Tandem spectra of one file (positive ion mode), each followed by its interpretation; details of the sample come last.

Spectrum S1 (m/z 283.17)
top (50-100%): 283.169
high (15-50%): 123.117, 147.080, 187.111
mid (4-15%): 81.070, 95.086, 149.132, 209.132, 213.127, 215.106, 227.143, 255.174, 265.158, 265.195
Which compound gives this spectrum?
By mass alone: 149.132 C11H17+, 123.117 C9H15+, 95.086 C7H11+. No confident formula. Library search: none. Retention time: 50.5 min.

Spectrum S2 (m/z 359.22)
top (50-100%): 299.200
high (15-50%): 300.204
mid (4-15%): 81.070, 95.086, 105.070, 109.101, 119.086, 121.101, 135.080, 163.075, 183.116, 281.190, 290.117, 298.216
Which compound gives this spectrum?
By mass alone: 135.080 C9H11O+, 121.101 C9H13+, 119.086 C9H11+, 109.101 C8H13+, 105.070 C8H9+, 95.086 C7H11+. No confident formula. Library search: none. Retention time: 50.4 min.

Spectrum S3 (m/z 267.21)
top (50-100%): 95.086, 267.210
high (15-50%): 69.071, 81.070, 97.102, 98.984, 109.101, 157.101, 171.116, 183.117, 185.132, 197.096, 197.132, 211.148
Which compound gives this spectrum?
By mass alone: 171.116 C13H15+, 157.101 C12H13+, 109.101 C8H13+, 97.102 C7H13+, 95.086 C7H11+. No confident formula. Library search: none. Retention time: 50.6 min.

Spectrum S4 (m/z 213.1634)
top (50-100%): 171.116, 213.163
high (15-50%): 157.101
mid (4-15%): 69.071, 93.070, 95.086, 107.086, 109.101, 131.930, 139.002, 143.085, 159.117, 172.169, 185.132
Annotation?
By mass alone: 171.116 C13H15+, 159.117 C12H15+, 157.101 C12H13+, 143.085 C11H11+, 109.101 C8H13+, 107.086 C8H11+, 95.086 C7H11+, 93.070 C7H9+. No confident formula. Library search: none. Retention time: 50.4 min.

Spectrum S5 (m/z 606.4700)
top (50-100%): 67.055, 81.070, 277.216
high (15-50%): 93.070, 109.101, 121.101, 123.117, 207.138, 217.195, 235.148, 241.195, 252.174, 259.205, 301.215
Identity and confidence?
By mass alone: 123.117 C9H15+, 121.101 C9H13+, 109.101 C8H13+, 93.070 C7H9+. No confident formula. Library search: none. Retention time: 50.0 min.

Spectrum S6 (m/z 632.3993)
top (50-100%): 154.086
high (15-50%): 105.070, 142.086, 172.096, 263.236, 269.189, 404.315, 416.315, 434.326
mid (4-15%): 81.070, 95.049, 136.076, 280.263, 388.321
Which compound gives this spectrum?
By mass alone: 172.096 C8H14NO3+, 154.086 C8H12NO2+, 142.086 C7H12NO2+, 136.076 C8H10NO+, 105.070 C8H9+, 95.049 C6H7O+. No confident formula. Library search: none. Retention time: 50.3 min.

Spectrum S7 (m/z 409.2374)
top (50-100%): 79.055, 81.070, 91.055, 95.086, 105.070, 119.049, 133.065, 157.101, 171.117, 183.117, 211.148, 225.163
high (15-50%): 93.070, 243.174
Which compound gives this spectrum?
By mass alone: 171.117 C13H15+, 157.101 C12H13+, 105.070 C8H9+, 95.086 C7H11+. No confident formula. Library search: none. Retention time: 50.6 min.

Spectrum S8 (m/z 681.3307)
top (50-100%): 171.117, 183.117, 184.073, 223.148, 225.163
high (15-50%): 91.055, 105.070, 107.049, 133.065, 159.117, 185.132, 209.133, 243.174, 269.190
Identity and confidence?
By mass alone: 171.117 C13H15+, 159.117 C12H15+, 107.049 C7H7O+, 91.055 C7H7+. No confident formula. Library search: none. Retention time: 50.4 min.

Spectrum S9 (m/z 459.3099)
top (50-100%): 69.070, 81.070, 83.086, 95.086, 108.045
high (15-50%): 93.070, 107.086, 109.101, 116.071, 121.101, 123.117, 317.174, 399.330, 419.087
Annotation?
By mass alone: 123.117 C9H15+, 121.101 C9H13+, 116.071 C5H10NO2+, 109.101 C8H13+, 108.045 C6H6NO+, 107.086 C8H11+, 95.086 C7H11+, 93.070 C7H9+. No confident formula. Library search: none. Retention time: 50.2 min.

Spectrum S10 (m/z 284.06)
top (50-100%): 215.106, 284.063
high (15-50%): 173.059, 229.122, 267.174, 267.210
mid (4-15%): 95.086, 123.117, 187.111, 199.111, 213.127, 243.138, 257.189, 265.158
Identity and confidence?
By mass alone: 95.086 C7H11+. No confident formula. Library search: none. Retention time: 50.5 min.

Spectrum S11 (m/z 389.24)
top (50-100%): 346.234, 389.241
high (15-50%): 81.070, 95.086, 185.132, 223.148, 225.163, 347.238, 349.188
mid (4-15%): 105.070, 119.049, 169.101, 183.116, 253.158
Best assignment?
By mass alone: 169.101 C13H13+, 105.070 C8H9+, 95.086 C7H11+. No confident formula. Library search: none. Retention time: 50.4 min.

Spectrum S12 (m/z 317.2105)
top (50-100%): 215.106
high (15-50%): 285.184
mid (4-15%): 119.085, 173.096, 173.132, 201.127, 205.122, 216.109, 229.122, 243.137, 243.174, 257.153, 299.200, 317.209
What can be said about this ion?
By mass alone: 173.132 C13H17+, 119.085 C9H11+. No confident formula. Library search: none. Retention time: 50.3 min.

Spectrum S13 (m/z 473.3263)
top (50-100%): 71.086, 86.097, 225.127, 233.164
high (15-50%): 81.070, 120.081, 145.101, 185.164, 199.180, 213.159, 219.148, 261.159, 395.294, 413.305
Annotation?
By mass alone: 145.101 C11H13+, 120.081 C8H10N+. No confident formula. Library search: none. Retention time: 50.2 min.

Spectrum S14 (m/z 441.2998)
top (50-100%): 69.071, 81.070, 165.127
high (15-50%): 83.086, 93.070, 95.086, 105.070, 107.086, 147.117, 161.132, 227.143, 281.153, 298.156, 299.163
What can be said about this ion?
By mass alone: 165.127 C11H17O+, 161.132 C12H17+, 147.117 C11H15+, 107.086 C8H11+, 105.070 C8H9+, 95.086 C7H11+, 93.070 C7H9+. No confident formula. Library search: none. Retention time: 50.3 min.

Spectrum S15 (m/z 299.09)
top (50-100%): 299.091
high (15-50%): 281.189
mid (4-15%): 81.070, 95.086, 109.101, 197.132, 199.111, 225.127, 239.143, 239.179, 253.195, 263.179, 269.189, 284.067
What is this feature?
By mass alone: 109.101 C8H13+. No confident formula. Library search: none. Retention time: 50.3 min.

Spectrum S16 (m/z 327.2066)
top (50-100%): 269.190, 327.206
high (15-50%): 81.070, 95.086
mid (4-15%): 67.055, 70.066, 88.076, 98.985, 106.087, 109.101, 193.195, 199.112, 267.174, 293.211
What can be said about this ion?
By mass alone: 109.101 C8H13+, 106.087 C4H12NO2+. No confident formula. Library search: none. Retention time: 50.5 min.

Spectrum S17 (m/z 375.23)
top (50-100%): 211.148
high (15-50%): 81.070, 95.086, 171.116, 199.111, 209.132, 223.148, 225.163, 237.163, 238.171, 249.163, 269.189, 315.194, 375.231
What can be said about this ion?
By mass alone: 171.116 C13H15+, 95.086 C7H11+. No confident formula. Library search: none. Retention time: 50.2 min.

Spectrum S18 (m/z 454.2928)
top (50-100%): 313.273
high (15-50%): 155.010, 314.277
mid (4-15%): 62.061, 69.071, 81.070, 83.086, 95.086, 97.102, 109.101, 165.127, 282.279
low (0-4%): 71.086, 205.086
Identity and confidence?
By mass alone: 165.127 C11H17O+, 109.101 C8H13+. No confident formula. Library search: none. Retention time: 50.5 min.

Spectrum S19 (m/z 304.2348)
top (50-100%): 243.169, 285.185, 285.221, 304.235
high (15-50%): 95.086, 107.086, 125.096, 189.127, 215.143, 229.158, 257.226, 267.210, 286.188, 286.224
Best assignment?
By mass alone: 125.096 C8H13O+, 107.086 C8H11+, 95.086 C7H11+. No confident formula. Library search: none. Retention time: 50.1 min.

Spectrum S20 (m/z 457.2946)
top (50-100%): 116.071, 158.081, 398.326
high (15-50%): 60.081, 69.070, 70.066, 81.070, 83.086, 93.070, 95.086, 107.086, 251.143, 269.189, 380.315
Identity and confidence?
By mass alone: 158.081 C7H12NO3+, 116.071 C5H10NO2+, 107.086 C8H11+, 95.086 C7H11+, 93.070 C7H9+. No confident formula. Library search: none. Retention time: 50.4 min.

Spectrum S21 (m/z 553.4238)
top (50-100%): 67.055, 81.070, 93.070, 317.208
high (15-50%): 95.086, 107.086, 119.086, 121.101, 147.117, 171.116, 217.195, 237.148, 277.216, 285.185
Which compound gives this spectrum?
By mass alone: 171.116 C13H15+, 147.117 C11H15+, 121.101 C9H13+, 119.086 C9H11+, 107.086 C8H11+, 95.086 C7H11+, 93.070 C7H9+. No confident formula. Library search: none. Retention time: 50.0 min.

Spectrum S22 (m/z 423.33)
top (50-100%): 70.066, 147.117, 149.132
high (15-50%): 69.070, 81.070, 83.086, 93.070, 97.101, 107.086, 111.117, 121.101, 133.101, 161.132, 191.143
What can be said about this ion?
By mass alone: 161.132 C12H17+, 149.132 C11H17+, 147.117 C11H15+, 133.101 C10H13+, 121.101 C9H13+, 111.117 C8H15+, 107.086 C8H11+, 97.101 C7H13+, 93.070 C7H9+. No confident formula. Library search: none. Retention time: 50.2 min.

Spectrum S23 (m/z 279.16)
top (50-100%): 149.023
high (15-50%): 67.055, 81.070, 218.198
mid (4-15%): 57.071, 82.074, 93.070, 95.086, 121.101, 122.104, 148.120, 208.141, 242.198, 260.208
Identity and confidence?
By mass alone: 121.101 C9H13+, 95.086 C7H11+, 93.070 C7H9+. No confident formula. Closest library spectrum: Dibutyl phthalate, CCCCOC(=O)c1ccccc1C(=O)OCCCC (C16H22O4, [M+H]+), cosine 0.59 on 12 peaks; too weak to name it. Retention time: 50.0 min.

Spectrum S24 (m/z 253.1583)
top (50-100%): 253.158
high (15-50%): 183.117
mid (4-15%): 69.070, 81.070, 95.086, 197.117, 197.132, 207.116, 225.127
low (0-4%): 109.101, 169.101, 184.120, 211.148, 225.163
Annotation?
By mass alone: 169.101 C13H13+, 109.101 C8H13+, 95.086 C7H11+. No confident formula. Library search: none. Retention time: 50.1 min.

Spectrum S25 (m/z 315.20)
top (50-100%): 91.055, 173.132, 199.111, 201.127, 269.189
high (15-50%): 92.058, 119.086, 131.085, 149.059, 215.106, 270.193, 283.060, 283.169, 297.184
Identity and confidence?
No confident formula. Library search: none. Retention time: 50.3 min.

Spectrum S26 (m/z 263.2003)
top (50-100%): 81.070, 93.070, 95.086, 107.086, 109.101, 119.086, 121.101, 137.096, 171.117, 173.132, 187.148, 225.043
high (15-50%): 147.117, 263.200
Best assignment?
By mass alone: 173.132 C13H17+, 147.117 C11H15+, 137.096 C9H13O+, 121.101 C9H13+, 119.086 C9H11+, 109.101 C8H13+, 107.086 C8H11+, 95.086 C7H11+. No confident formula. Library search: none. Retention time: 50.2 min.

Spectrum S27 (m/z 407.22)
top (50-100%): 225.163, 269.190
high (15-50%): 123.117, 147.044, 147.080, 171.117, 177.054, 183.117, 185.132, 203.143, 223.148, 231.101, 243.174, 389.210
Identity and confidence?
By mass alone: 171.117 C13H15+, 123.117 C9H15+. No confident formula. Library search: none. Retention time: 50.4 min.

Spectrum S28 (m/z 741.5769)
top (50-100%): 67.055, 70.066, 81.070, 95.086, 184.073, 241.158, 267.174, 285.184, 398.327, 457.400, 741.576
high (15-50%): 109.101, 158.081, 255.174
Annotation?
By mass alone: 158.081 C7H12NO3+, 109.101 C8H13+. No confident formula. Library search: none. Retention time: 50.6 min.

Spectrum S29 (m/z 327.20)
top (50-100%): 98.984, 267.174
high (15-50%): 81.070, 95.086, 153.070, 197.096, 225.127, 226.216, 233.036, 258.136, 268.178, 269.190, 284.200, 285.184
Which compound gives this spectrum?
By mass alone: 95.086 C7H11+. No confident formula. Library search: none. Retention time: 50.2 min.

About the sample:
Sample origin: Aspergillus wentii
Instrument: Q Exactive
Study design: Fungal artificial chromosome mass spectrometry (FAC-MS) study in which Aspergillus species extracts are used to detect metabolites from heterologously expressed biosynthetic gene clusters. Runs cover A. aculeatus, A. terreus and A. wentii, four each.
Dataset: FAC-MS A terreus
MassIVE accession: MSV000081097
